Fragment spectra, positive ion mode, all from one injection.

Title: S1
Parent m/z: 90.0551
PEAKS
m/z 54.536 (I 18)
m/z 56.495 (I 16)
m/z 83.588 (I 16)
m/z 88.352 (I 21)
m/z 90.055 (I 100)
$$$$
Ion formula probably C3H8NO2+. This scan alone may not settle the call. Eluted at 483 s. Energy setting: 30.

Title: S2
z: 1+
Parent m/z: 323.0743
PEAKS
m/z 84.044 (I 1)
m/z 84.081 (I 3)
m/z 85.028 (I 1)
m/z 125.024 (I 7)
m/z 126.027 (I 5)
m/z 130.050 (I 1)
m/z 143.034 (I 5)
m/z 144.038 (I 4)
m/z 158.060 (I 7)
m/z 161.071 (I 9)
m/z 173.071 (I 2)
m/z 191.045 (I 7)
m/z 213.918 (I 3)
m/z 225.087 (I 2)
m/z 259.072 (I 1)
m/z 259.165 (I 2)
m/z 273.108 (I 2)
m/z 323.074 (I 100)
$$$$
Fragments with one fitting formula: 143.034 C6H7O4+, 130.050 C5H8NO3+, 125.024 C6H5O3+, 85.028 C4H5O2+, 84.081 C5H10N+, 84.044 C4H6NO+. Often a marker: 84.081 (lysine or pipecolate immonium); isomers are possible. Eluted at 483 s. Energy setting: 30.

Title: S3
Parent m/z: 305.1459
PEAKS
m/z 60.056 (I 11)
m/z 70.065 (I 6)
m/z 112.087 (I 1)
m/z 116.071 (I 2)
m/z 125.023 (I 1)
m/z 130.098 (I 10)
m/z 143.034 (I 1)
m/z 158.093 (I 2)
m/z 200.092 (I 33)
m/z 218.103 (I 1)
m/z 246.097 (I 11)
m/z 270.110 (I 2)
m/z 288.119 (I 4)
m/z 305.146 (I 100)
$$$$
Neutral losses: NH3 to 288.119. Main product ions: 246.097 C10H16NO6+, 200.092 C9H14NO4+, 130.098 C5H12N3O+. Tentatively Nopaline, N=C(N)NCCCC(NC(CCC(=O)O)C(=O)O)C(=O)O (C11H20N4O6, [M+H]+). Likely class: Carboxylic acids and derivatives. Eluted at 484 s. Energy setting: 30.
Candidates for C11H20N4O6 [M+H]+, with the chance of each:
Nopaline, N=C(N)NCCCC(NC(CCC(=O)O)C(=O)O)C(=O)O, p=0.62
NNC=NCCCC(NC(CCC(=O)O)C(=O)O)C(=O)O, p=0.04
something else, p=0.34

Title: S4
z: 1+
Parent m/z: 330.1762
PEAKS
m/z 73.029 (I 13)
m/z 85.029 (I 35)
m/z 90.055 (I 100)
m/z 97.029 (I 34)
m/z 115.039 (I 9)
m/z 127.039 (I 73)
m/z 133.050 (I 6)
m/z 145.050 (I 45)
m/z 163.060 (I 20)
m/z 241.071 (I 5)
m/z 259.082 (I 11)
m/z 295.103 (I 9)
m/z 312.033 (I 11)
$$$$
Fragments with one fitting formula: 127.039 C6H7O3+, 115.039 C5H7O3+, 97.029 C5H5O2+, 90.055 C3H8NO2+, 85.029 C4H5O2+, 73.029 C3H5O2+. Eluted at 485 s. Energy setting: 30.

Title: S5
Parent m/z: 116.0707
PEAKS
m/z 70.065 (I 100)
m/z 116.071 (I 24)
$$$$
Neutral losses: CH2O2 to 70.065. Likely formula C5H9NO2 ([M+H]+, ion C5H10NO2+). This scan alone may not settle the call. Eluted at 485 s. Energy setting: 30.
Candidates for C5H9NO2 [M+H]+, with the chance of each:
Proline, O=C(O)C1CCCN1, p=0.36
something else, p=0.64

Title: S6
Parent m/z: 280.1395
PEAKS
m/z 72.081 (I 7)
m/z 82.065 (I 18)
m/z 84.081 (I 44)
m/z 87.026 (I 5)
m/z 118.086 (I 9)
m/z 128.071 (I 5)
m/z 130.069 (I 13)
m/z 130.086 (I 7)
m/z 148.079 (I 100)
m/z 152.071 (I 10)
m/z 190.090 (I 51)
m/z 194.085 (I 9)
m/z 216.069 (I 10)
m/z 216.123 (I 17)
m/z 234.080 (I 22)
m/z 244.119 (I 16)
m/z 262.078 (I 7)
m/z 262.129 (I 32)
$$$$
Neutral losses: H2O to 262.129. Peaks explained: 262.129 C11H20NO6+, 216.123 C10H18NO4+, 84.081 C5H10N+, 82.065 C5H8N+. Likely formula C11H21NO7 ([M+H]+, ion C11H22NO7+). Some main peaks are unassigned, so the spectrum may be mixed. The spectrum may be mixed. Eluted at 485 s. Energy setting: 30.

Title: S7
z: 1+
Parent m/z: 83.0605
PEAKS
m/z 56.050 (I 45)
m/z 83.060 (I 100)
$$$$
Neutral losses: HCN to 56.050. Likely formula C4H6N2 ([M+H]+, ion C4H7N2+). Eluted at 487 s. Energy setting: 30.
Candidates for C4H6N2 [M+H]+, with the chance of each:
Fomepizole, Cc1cn[nH]c1, p=0.18
something else, p=0.82

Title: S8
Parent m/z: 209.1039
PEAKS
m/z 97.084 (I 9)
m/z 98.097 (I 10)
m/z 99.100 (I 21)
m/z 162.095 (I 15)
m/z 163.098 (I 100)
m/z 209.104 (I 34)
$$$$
Neutral losses: CH2O2 to 163.098. Ion formula C8H18NO3S+; adduct and structure open. What was isolated is the M+1 isotope of that ion. Eluted at 489 s. Energy setting: 30.

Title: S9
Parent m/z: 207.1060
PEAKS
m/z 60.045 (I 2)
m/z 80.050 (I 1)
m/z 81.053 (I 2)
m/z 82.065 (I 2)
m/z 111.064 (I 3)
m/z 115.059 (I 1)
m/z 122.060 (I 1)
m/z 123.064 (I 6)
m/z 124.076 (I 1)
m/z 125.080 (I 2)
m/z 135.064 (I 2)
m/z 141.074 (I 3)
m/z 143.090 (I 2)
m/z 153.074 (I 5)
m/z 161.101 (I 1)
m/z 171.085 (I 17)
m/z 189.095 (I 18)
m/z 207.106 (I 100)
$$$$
Neutral losses: H2O to 189.095, 2 H2O to 171.085, 3 H2O to 153.074. Ion formula C8H16NO5+; adduct and structure open. What was isolated is the M+1 isotope of that ion. Eluted at 490 s. Energy setting: 30.

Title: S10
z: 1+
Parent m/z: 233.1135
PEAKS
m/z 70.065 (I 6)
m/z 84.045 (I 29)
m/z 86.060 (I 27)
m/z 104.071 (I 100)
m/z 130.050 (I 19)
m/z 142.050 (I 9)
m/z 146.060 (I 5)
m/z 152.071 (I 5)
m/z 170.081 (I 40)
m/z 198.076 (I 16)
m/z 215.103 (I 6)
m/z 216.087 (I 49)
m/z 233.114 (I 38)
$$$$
Neutral losses: NH3 to 216.087, H2O + NH3 to 198.076, C5H7NO3 to 104.071. Fragments: 216.087 C9H14NO5+, 170.081 C8H12NO3+, 104.071 C4H10NO2+, 84.045 C4H6NO+. Tentatively CC(CNC(=O)CCC(N)C(=O)O)C(=O)O (C9H16N2O5, [M+H]+). Likely class: Carboxylic acids and derivatives. Eluted at 490 s. Energy setting: 30.
Candidates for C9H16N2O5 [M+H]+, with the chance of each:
CC(CNC(=O)CCC(N)C(=O)O)C(=O)O, p=0.55
gamma-Glutamyl-GABA, NC(CCC(=O)NCCCC(=O)O)C(=O)O, p=0.14
something else, p=0.31

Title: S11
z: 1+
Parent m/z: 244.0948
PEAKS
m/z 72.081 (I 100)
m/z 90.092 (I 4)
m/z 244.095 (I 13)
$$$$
Peaks explained: 90.092 C4H12NO+, 72.081 C4H10N+. Tentatively CN(C)CCOP(=O)(O)OCC(O)CO (C7H18NO6P, [M+H]+). Likely class: Organic phosphoric acids and derivatives. Eluted at 491 s. Energy setting: 30.
Candidates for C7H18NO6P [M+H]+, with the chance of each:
CN(C)CCOP(=O)(O)OCC(O)CO, p=0.53
something else, p=0.47

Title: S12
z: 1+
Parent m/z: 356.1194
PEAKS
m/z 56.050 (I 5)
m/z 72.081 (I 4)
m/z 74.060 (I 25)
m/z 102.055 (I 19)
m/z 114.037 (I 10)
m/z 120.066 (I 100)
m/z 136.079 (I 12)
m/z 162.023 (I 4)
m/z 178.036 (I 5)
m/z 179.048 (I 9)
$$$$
Fragments with one fitting formula: 120.066 C4H10NO3+, 102.055 C4H8NO2+, 74.060 C3H8NO+, 56.050 C3H6N+. Tentative formulas, best first: C15H23N3O3PS+ (87% of fragment height). Eluted at 491 s. Energy setting: 30.

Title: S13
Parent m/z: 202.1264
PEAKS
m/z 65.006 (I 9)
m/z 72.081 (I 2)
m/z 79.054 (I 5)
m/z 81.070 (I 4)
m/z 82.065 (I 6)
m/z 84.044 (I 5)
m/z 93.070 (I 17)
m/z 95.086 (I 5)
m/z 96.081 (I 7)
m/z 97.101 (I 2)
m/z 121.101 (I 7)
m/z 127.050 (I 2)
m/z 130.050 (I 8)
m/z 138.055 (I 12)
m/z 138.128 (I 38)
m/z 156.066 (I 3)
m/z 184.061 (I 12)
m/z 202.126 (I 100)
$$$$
Assigned ions: 138.128 C9H16N+, 93.070 C7H9+. Likely 9-methanesulfinylnonanenitrile, C[S+]([O-])CCCCCCCCC#N (C10H19NOS, [M+H]+). Eluted at 491 s. Energy setting: 30.
Candidates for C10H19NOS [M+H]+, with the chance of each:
9-methanesulfinylnonanenitrile, C[S+]([O-])CCCCCCCCC#N, p=0.75
something else, p=0.25

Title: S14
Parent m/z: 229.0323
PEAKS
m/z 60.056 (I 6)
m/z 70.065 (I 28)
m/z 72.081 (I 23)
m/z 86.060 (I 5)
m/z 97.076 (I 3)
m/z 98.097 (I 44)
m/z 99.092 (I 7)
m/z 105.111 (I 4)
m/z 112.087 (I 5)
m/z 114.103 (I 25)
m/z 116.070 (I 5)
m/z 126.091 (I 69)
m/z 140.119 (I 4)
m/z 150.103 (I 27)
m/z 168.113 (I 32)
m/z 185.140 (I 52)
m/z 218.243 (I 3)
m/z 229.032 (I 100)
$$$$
No confident match or formula. Eluted at 492 s. Energy setting: 30.

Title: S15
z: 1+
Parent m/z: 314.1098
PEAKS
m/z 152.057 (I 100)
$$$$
Neutral losses: C6H10O5 to 152.057. Ion formula C11H16N5O6+; adduct and structure open. This scan alone may not settle the call. Eluted at 493 s. Energy setting: 30.

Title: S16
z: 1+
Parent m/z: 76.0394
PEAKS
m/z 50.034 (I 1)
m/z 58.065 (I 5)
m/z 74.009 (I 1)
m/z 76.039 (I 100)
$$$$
Ion formula probably C2H6NO2+. Eluted at 495 s. Energy setting: 30.

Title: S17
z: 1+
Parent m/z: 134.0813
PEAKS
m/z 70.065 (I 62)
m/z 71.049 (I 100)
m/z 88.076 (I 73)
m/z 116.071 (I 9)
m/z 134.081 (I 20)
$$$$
Neutral losses: CH2O2 to 88.076, CH2O2 + H2O to 70.065. Fragments: 88.076 C4H10NO+, 71.049 C4H7O+. Likely NC(CCCO)C(=O)O (C5H11NO3, [M+H]+). Likely class: Carboxylic acids and derivatives. Eluted at 495 s. Energy setting: 30.
Candidates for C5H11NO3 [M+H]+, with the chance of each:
NC(CCCO)C(=O)O, p=0.74
something else, p=0.26

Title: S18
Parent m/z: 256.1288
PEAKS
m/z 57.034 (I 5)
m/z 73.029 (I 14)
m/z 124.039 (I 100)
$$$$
Ion formula C11H18N3O4+; adduct and structure open. Likely class: Carboxylic acids and derivatives. This scan alone may not settle the call. The spectrum may be mixed. Eluted at 496 s. Energy setting: 30.

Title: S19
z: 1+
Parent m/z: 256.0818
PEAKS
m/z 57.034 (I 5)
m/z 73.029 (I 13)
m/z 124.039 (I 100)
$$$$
Neutral losses: C5H8O4 to 124.039. Fragment formulas: 124.039 C6H6NO2+, 73.029 C3H5O2+, 57.034 C3H5O+. Likely ribosylnicotinic acid, O=C([O-])c1ccc[n+](C2OC(CO)C(O)C2O)c1 (C11H14NO6, [M]+). Eluted at 497 s. Energy setting: 30.
Candidates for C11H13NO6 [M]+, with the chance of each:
ribosylnicotinic acid, O=C([O-])c1ccc[n+](C2OC(CO)C(O)C2O)c1, p=0.82
something else, p=0.18

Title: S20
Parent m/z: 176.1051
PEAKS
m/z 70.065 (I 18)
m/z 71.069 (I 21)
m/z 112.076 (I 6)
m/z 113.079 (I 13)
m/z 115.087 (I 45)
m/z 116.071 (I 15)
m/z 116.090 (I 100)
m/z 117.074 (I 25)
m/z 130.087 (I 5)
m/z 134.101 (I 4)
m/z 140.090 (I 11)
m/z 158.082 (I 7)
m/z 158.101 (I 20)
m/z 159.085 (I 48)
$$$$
Fragments with one fitting formula: 116.071 C5H10NO2+, 115.087 C5H11N2O+, 112.076 C6H10NO+, 70.065 C4H8N+. Often a marker: 70.065 (proline immonium); isomers are possible. The spectrum may be mixed. Eluted at 497 s. Energy setting: 30.

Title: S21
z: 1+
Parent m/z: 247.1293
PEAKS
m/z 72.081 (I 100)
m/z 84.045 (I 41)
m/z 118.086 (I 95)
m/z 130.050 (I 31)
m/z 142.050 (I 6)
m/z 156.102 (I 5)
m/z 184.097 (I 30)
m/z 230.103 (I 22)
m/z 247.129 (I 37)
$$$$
Neutral losses: NH3 to 230.103, C5H7NO3 to 118.086. Peaks explained: 230.103 C10H16NO5+, 184.097 C9H14NO3+, 130.050 C5H8NO3+, 118.086 C5H12NO2+, 84.045 C4H6NO+, 72.081 C4H10N+. Likely gamma-glutamylvaline, CC(C)C(NC(=O)CCC(N)C(=O)O)C(=O)O (C10H18N2O5, [M+H]+). Likely class: Carboxylic acids and derivatives. Eluted at 498 s. Energy setting: 30.
Candidates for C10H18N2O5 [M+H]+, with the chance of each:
gamma-glutamylvaline, CC(C)C(NC(=O)CCC(N)C(=O)O)C(=O)O, p=0.71
2-amino-5-[[(1S)-1-carboxybutyl]amino]-5-oxopentanoic acid, CCCC(NC(=O)CCC(N)C(=O)O)C(=O)O, p=0.04
something else, p=0.25

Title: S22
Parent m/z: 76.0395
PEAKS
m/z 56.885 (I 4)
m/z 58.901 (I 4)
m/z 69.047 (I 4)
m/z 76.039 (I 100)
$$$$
Ion formula probably C2H6NO2+. This scan alone may not settle the call. Eluted at 498 s. Energy setting: 30.

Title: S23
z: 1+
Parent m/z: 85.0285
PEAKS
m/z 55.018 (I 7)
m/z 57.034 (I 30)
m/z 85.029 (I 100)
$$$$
Neutral losses: CO to 57.034, CH2O to 55.018. Main product ions: 57.034 C3H5O+, 55.018 C3H3O+. Likely formula C4H4O2 ([M+H]+, ion C4H5O2+). Eluted at 499 s. Energy setting: 30.
Candidates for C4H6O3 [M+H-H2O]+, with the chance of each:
T-HCA, O=C(O)C=CCO, p=0.11
something else, p=0.89

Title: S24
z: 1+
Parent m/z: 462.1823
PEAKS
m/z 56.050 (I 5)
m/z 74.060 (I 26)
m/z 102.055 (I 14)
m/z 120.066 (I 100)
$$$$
Fragments with one fitting formula: 120.066 C4H10NO3+, 102.055 C4H8NO2+, 74.060 C3H8NO+. Tentative formulas, best first: C16H32NO14+ (100% of fragment height). Eluted at 500 s. Energy setting: 30.

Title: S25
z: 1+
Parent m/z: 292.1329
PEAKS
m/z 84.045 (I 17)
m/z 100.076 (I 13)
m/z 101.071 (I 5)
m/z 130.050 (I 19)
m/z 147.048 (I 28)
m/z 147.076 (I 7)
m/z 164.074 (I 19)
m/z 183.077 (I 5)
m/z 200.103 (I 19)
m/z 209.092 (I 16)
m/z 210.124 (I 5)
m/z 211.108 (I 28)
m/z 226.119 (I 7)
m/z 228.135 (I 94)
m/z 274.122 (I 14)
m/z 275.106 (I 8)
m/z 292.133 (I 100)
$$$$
Neutral losses: H2O to 274.122. Fragment formulas: 228.135 C10H18N3O3+, 211.108 C10H15N2O3+, 200.103 C8H14N3O3+, 164.074 C6H14NO2S+, 147.048 C6H11O2S+, 130.050 C5H8NO3+. Likely formula C11H21N3O4S ([M+H]+, ion C11H22N3O4S+). Likely class: Carboxylic acids and derivatives. Eluted at 500 s. Energy setting: 30.

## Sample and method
Organism or sample type: Arabidopsis thaliana
Instrument: Thermo Q Exactive HF hybrid Orbitrap
Sample: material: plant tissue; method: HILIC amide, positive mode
Dataset: Arabidopsis Nit1 knockout metabolomics
